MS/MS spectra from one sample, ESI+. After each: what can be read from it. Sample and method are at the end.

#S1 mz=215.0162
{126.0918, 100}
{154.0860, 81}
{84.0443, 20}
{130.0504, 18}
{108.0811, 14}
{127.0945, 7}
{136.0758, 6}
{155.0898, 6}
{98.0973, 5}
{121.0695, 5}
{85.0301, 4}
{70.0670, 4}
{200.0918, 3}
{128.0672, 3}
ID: Ion formula C6H8NaO7+; adduct and structure open. Another ion of the same compound would help confirm this. Much of the strong signal is not assigned to this ion. Retention time: 0.3 min.

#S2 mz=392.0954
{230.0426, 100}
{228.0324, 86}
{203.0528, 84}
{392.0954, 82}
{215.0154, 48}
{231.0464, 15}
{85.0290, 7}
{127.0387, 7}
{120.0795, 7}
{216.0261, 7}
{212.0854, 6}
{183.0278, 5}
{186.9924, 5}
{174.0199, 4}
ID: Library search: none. No formula scored well. Neutral losses: C6H10O5 to 230.0426. Fragments with one fitting formula: 85.0290 C4H5O2+. Retention time: 0.6 min.

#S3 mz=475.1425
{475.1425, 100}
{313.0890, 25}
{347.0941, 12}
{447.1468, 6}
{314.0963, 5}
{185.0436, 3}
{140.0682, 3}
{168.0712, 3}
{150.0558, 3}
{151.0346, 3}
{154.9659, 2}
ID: Main product ions: 447.1468 C17H28NaO12+, 347.0941 C12H20NaO10+, 313.0890 C12H18NaO8+. Ion C18H28NaO13+, likely [M+Na]+ of C18H28O13; structure open. Class: Organooxygen compounds. Confidence 0.88. Retention time: 0.7 min.
Ranked candidates for C18H28O13 [M+Na]+: CC1=C(OC2OC(CO)C(OC3OC(CO)C(O)C(O)C3O)C(O)C2O)C(=O)C(C)O1: 0.12; not listed: 0.88

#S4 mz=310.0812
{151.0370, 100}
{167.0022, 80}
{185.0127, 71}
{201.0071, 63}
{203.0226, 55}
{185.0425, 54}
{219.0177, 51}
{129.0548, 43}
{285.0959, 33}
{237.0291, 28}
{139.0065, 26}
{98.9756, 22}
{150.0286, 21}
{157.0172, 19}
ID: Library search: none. No formula scored well. Neutral losses: C3H9NO2 to 219.0177. Fragments with one fitting formula: 129.0548 C6H9O3+. Retention time: 0.9 min.

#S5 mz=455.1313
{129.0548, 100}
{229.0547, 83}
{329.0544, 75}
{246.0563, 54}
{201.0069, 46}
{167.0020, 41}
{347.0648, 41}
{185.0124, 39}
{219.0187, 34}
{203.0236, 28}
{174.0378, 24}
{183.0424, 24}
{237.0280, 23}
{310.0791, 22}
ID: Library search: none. No formula scored well. Fragments with one fitting formula: 129.0548 C6H9O3+. Retention time: 0.9 min.

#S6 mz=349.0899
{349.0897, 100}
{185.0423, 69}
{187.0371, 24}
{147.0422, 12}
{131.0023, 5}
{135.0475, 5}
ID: Assigned ions: 187.0371 C9H8NaO3+, 185.0423 C6H10NaO5+, 147.0422 C7H8NaO2+. Tentatively Coumaroyl Hexoside, O=C(C=Cc1ccc(O)cc1)OC1OC(CO)C(O)C(O)C1O or a related isomer (C15H18O8, [M+Na]+). Confidence 0.53. Retention time: 2.8 min.
Ranked candidates for C15H18O8 [M+Na]+: Coumaroyl Hexoside, O=C(C=Cc1ccc(O)cc1)OC1OC(CO)C(O)C(O)C1O: 0.35; O=C(O)C=Cc1ccc(OC2OC(CO)C(O)C(O)C2O)cc1: 0.20; O=C(C=Cc1ccc(O)cc1)OC1C(CO)OC(O)C(O)C1O: 0.09; O=C(O)C=Cc1ccccc1OC1OC(CO)C(O)C(O)C1O: 0.06; O=C(C=Cc1ccccc1O)OC1OC(CO)C(O)C(O)C1O: 0.05; not listed: 0.25

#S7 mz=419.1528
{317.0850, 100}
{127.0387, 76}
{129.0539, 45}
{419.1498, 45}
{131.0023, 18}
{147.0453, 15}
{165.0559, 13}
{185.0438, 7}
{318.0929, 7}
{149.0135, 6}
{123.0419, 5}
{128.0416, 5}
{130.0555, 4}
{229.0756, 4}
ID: Ion C16H28NaO11+, likely [M+Na]+ of C16H28O11; structure open. A better scan would help confirm this. Confidence 0.90. Retention time: 2.8 min.
Ranked candidates for C16H28O11 [M+Na]+: CCC(C)C(=O)OC1OC(COC2OCC(O)C(O)C2O)C(O)C(O)C1O: 0.10; 1-(3-Methylbutanoyl)-6-apiosylglucose, CC(C)CC(=O)OC1OC(COC2OCC(O)(CO)C2O)C(O)C(O)C1O: 0.04; not listed: 0.86

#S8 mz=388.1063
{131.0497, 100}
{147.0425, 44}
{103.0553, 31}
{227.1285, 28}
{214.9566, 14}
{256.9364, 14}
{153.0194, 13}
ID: Assigned ions: 153.0194 C7H5O4+, 131.0497 C9H7O+, 103.0553 C8H7+. Best ion formula, uncertain: C19H19ClN3O4+. Confidence 0.61. Retention time: 3.0 min.

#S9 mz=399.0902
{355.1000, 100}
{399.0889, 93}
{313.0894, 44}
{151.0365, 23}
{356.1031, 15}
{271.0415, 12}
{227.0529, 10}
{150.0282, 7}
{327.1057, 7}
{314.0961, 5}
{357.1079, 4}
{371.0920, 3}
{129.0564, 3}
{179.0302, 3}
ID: Main product ions: 355.1000 C14H20NaO9+, 313.0894 C12H18NaO8+, 151.0365 C6H8NaO3+. Tentatively Furaneol 4-(6-malonylglucoside), CC1=C(OC2OC(COC(=O)CC(=O)O)C(O)C(O)C2O)C(=O)C(C)O1 or a related isomer (C15H20O11, [M+Na]+). Confidence 0.56. Retention time: 3.0 min.
Ranked candidates for C15H20O11 [M+Na]+: Furaneol 4-(6-malonylglucoside), CC1=C(OC2OC(COC(=O)CC(=O)O)C(O)C(O)C2O)C(=O)C(C)O1: 0.56; CC1=C(OC2OC(COC(=O)CC(=O)O)C(O)C(O)C2O)OC(C)C1=O: 0.09; not listed: 0.35

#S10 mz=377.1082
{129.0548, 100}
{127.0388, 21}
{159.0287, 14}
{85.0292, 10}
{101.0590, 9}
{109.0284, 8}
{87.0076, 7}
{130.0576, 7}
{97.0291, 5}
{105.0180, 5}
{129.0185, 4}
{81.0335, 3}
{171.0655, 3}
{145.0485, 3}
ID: Main product ions: 129.0548 C6H9O3+, 127.0388 C6H7O3+. Tentatively Furaneol 4-(6-malonylglucoside), CC1=C(OC2OC(COC(=O)CC(=O)O)C(O)C(O)C2O)C(=O)C(C)O1 or a related isomer (C15H20O11, [M+H]+). Confidence 0.54. Retention time: 3.0 min.
Ranked candidates for C15H20O11 [M+H]+: Furaneol 4-(6-malonylglucoside), CC1=C(OC2OC(COC(=O)CC(=O)O)C(O)C(O)C2O)C(=O)C(C)O1: 0.54; CC1=C(OC2OC(COC(=O)CC(=O)O)C(O)C(O)C2O)OC(C)C1=O: 0.05; not listed: 0.41

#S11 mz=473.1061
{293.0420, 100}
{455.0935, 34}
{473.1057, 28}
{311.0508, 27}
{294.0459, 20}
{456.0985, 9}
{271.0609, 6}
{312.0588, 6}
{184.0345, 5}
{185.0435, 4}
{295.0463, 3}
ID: Assigned ions: 293.0420 C15H10NaO5+, 271.0609 C15H11O5+. Ion C21H22NaO11+, likely [M+Na]+ of C21H22O11; structure open. Confidence 0.82. Retention time: 3.3 min.

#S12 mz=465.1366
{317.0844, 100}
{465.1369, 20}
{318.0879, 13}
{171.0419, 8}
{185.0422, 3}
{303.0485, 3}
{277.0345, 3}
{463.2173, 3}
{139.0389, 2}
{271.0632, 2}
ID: Assigned ions: 317.0844 C11H18NaO9+, 171.0419 C9H8NaO2+. Ion C20H26NaO11+, likely [M+Na]+ of C20H26O11; structure open. Class: Cinnamic acids and derivatives. Confidence 0.97. Retention time: 3.6 min.
Ranked candidates for C20H26O11 [M+Na]+: O=C(C=Cc1ccccc1)OC1OC(COC2OCC(O)C(O)C2O)C(O)C(O)C1O: 0.07; O=C(C=Cc1ccccc1)OC1OC(COC2OCC(O)(CO)C2O)C(O)C(O)C1O (in silico): 0.04; not listed: 0.89

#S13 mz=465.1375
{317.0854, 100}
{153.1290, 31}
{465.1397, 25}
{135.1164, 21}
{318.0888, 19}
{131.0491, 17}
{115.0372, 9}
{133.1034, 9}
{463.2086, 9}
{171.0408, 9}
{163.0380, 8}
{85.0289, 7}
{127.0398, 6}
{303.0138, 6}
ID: Assigned ions: 317.0854 C11H18NaO9+, 135.1164 C10H15+, 131.0491 C9H7O+, 127.0398 C6H7O3+, 115.0372 C3H8NaO3+, 85.0289 C4H5O2+. Ion C20H26NaO11+, likely [M+Na]+ of C20H26O11; structure open. Confidence 0.79. Retention time: 3.7 min.
Ranked candidates for C20H26O11 [M+Na]+: 1-O-E-Cinnamoyl-(6-arabinosylglucose), O=C(C=Cc1ccccc1)OC1OC(COC2OC(CO)C(O)C2O)C(O)C(O)C1O: 0.10; O=C(C=Cc1ccccc1)OC1OC(COC2OCC(O)C(O)C2O)C(O)C(O)C1O: 0.05; not listed: 0.85

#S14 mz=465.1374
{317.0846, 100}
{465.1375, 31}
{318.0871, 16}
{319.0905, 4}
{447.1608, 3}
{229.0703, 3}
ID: Ion C20H26NaO11+, likely [M+Na]+ of C20H26O11; structure open. Confidence 0.99. Retention time: 3.8 min.
Ranked candidates for C20H26O11 [M+Na]+: O=C(C=Cc1ccccc1)OC1OC(COC2OCC(O)C(O)C2O)C(O)C(O)C1O: 0.07; O=C(C=Cc1ccccc1)OC1OC(COC2OCC(O)(CO)C2O)C(O)C(O)C1O (in silico): 0.04; not listed: 0.89

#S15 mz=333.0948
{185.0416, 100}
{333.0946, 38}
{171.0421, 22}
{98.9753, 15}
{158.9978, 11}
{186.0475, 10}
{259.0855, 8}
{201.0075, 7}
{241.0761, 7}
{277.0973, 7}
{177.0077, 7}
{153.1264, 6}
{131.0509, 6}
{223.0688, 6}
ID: Ion C15H18NaO7+, likely [M+Na]+ of C15H18O7; structure open. A better scan would help confirm this. Confidence 0.92. Retention time: 3.9 min.
Ranked candidates for C15H18O7 [M+Na]+: 1-O-trans-cinnamoyl-beta-D-glucopyranose, O=C(C=Cc1ccccc1)OC1OC(CO)C(O)C(O)C1O: 0.18; 2-(2H-chromen-4-yloxy)-6-(hydroxymethyl)oxane-3,4,5-triol, OCC1OC(OC2=CCOc3ccccc32)C(O)C(O)C1O: 0.03; not listed: 0.79

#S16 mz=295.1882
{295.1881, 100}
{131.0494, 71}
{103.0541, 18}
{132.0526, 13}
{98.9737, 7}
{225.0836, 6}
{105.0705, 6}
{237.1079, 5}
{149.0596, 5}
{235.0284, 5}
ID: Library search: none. No formula scored well. Retention time: 4.0 min.

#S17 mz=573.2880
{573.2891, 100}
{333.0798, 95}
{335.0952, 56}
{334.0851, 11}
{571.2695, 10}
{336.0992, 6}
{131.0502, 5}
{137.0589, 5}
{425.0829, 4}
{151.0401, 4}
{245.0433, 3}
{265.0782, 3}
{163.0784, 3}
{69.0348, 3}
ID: Ion C26H46NaO12+, likely [M+Na]+ of C26H46O12; structure open. A better scan would help confirm this. Confidence 0.92. Retention time: 4.2 min.

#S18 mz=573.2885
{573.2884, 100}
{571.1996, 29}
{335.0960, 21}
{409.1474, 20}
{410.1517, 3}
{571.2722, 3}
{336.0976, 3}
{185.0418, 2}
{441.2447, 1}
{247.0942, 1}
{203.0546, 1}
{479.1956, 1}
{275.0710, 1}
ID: Fragment formulas: 335.0960 C11H20NaO10+, 185.0418 C6H10NaO5+. Ion C26H46NaO12+, likely [M+Na]+ of C26H46O12; structure open. Retention time: 4.3 min.

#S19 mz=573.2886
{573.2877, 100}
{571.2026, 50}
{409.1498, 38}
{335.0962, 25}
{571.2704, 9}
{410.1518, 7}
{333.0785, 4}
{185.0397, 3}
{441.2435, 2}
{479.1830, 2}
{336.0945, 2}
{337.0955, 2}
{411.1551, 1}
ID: Ion C26H46NaO12+, likely [M+Na]+ of C26H46O12; structure open. Retention time: 4.3 min.

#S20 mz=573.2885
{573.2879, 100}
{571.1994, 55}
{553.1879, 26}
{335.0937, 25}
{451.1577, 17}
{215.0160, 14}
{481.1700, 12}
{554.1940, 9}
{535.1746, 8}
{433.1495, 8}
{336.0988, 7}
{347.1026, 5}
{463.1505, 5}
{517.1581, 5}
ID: Ion formula C26H46NaO12+; adduct and structure open. A better scan would help confirm this. Retention time: 4.4 min.

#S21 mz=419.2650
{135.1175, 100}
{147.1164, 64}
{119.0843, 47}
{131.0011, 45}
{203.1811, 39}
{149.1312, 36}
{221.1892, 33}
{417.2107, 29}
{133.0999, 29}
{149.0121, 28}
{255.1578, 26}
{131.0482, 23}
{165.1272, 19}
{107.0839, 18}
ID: Assigned ions: 147.1164 C11H15+, 135.1175 C10H15+. Best ion formula, uncertain: C21H39O8+. Retention time: 4.5 min.

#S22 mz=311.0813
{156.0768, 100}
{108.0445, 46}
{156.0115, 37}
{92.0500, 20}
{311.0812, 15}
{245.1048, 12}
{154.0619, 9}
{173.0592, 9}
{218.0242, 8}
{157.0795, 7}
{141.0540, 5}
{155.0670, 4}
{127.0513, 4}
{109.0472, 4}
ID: Fragment formulas: 156.0768 C6H10N3O2+, 156.0115 C6H6NO2S+, 108.0445 C6H6NO+. Likely Sulfadimethoxine, COc1cc(NS(=O)(=O)c2ccc(N)cc2)nc(OC)n1 (C12H14N4O4S, [M+H]+). Class: Benzene and substituted derivatives. Confidence 0.79. Retention time: 4.5 min.
Ranked candidates for C12H14N4O4S [M+H]+: Sulfadimethoxine, COc1cc(NS(=O)(=O)c2ccc(N)cc2)nc(OC)n1: 0.79; sulphamoprine, COc1cc(OC)nc(NS(=O)(=O)c2ccc(N)cc2)n1: 0.09; Sulfadoxine, COc1ncnc(NS(=O)(=O)c2ccc(N)cc2)c1OC: 0.05; not listed: 0.07

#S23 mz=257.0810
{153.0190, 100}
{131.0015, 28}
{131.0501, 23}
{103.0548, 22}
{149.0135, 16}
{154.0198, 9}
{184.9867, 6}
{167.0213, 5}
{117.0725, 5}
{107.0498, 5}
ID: Tentatively Pinocembrin, O=C1CC(c2ccccc2)Oc2cc(O)cc(O)c21 or a related isomer (C15H12O4, [M+H]+). Confidence 0.64. Retention time: 4.7 min.
Ranked candidates for C15H12O4 [M+H]+: Pinocembrin, O=C1CC(c2ccccc2)Oc2cc(O)cc(O)c21: 0.31; Pinocembrin chalcone, O=C(C=Cc1ccccc1)c1c(O)cc(O)cc1O: 0.14; not listed: 0.55

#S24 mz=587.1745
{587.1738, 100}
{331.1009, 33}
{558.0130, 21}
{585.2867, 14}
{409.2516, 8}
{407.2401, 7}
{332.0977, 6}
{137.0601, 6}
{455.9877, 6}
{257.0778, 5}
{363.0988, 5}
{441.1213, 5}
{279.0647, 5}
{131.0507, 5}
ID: Peaks explained: 331.1009 C12H20NaO9+, 279.0647 C17H11O4+, 257.0778 C13H14NaO4+, 137.0601 C8H9O2+. Ion formula C27H32NaO13+; adduct and structure open. Retention time: 4.7 min.

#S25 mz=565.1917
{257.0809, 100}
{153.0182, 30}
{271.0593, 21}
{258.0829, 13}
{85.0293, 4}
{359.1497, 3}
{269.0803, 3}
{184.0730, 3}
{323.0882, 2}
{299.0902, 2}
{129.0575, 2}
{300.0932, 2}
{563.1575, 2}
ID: Fragments: 257.0809 C15H13O4+, 153.0182 C7H5O4+, 85.0293 C4H5O2+. Tentatively CC1OC(OCC2OC(Oc3cc(O)c4c(c3)OC(c3ccccc3)CC4=O)C(O)C(O)C2O)C(O)C(O)C1O or a related isomer (C27H32O13, [M+H]+). Class: Flavonoids. Confidence 0.52. Retention time: 4.7 min.
Ranked candidates for C27H32O13 [M+H]+: CC1OC(OCC2OC(Oc3cc(O)c4c(c3)OC(c3ccccc3)CC4=O)C(O)C(O)C2O)C(O)C(O)C1O: 0.24; Pinocembrin 7-rhamnosylglucoside, CC1OC(OC2C(Oc3cc(O)c4c(c3)OC(c3ccccc3)CC4=O)OC(CO)C(O)C2O)C(O)C(O)C1O: 0.17; CC1OC(OC2C(O)C(CO)OC(Oc3cc(O)c4c(c3)OC(c3ccccc3)CC4=O)C2O)C(O)C(O)C1O: 0.04; not listed: 0.55

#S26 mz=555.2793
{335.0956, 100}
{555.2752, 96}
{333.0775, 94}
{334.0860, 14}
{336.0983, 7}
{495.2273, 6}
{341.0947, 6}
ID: Best ion formula, uncertain: C26H44NaO11+. A better scan would help confirm this. Retention time: 4.7 min.

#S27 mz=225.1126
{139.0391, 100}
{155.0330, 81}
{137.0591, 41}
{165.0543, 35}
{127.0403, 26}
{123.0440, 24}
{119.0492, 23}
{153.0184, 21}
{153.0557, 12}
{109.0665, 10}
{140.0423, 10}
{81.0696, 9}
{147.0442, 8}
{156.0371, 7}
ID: [M+H]+ of C12H16O4; best candidate, uncertain: 2,4,6-trihydroxyphenylhexan-1-one, CCCCCC(=O)c1c(O)cc(O)cc1O. Class: Organooxygen compounds. Confidence 0.61. Retention time: 4.8 min.
Ranked candidates for C12H16O4 [M+H]+: 2,4,6-trihydroxyphenylhexan-1-one, CCCCCC(=O)c1c(O)cc(O)cc1O: 0.61; not listed: 0.39

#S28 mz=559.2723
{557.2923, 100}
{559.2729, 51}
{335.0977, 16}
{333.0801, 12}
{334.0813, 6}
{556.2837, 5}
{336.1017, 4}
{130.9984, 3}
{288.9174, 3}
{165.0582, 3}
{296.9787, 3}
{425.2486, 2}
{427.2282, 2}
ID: Ion formula C25H44NaO12+; adduct and structure open. A better scan would help confirm this. Retention time: 4.9 min.

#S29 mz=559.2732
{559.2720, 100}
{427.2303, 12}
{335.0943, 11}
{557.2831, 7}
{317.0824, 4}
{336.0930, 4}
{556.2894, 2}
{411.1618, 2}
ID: Main product ions: 427.2303 C20H36NaO8+, 335.0943 C11H20NaO10+. Ion C25H44NaO12+, likely [M+Na]+ of C25H44O12; structure open. Confidence 0.85. Retention time: 5.0 min.

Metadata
Source given for the study: food metagenome
MS platform: maXis
Preparation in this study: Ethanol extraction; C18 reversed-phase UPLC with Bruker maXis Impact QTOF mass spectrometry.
Extract: ethanol
Material: food
Method: C18 RP-UPLC, Bruker maXis Impact QTOF
Title: ONR - Human Diet - QTOF
